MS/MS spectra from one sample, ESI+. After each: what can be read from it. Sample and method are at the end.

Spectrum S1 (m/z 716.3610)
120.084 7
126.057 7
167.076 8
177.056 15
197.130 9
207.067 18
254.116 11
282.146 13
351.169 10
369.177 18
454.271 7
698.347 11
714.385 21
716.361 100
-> Not annotated. Retention 218 s.

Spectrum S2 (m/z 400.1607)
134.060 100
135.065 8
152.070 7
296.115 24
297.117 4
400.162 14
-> Best ion formula, uncertain: C18H26NO9+. (p = 0.58). Retention 219 s.
Peaks:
134.060 = C8H8NO+
152.070 = C8H10NO2+
400.162 = C18H26NO9+ (precursor)
Structure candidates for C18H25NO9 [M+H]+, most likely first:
CNc1ccccc1C(=O)OCC1OC(OC(C)(C)C(=O)O)C(O)C(O)C1O (in silico) (11%)
none of these (89%)

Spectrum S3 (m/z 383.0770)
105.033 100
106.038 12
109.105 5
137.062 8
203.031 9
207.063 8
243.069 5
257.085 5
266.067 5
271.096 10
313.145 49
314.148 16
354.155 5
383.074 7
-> Best ion formula, uncertain: C20H15O8+. A better scan would help confirm this. (p = 0.72). Retention 216 s.
Peaks:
105.033 = C7H5O+
383.074 = C20H15O8+ (precursor)
Structure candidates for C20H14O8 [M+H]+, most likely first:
(3,8-diacetyloxy-2-oxochromen-4-yl) benzoate, CC(=O)Oc1c(OC(=O)c2ccccc2)c2cccc(OC(C)=O)c2oc1=O (12%)
(4,8-diacetyloxy-2-oxochromen-3-yl) benzoate, CC(=O)Oc1c(OC(=O)c2ccccc2)c(=O)oc2c(OC(C)=O)cccc12 (11%)
(4,5-diacetyloxy-2-oxochromen-3-yl) benzoate, CC(=O)Oc1cccc2oc(=O)c(OC(=O)c3ccccc3)c(OC(C)=O)c12 (8%)
(3,7-diacetyloxy-2-oxochromen-4-yl) benzoate, CC(=O)Oc1ccc2c(OC(=O)c3ccccc3)c(OC(C)=O)c(=O)oc2c1 (6%)
(3,5-diacetyloxy-2-oxochromen-4-yl) benzoate, CC(=O)Oc1c(OC(=O)c2ccccc2)c2c(OC(C)=O)cccc2oc1=O (6%)
none of these (57%)

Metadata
Sample origin: Citrus sinensis
MS platform: maXis 4G
Preparation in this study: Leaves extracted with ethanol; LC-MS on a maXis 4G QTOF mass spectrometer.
Material: leaf
Method: maXis 4G LC-MS
Extract: ethanol
Dataset: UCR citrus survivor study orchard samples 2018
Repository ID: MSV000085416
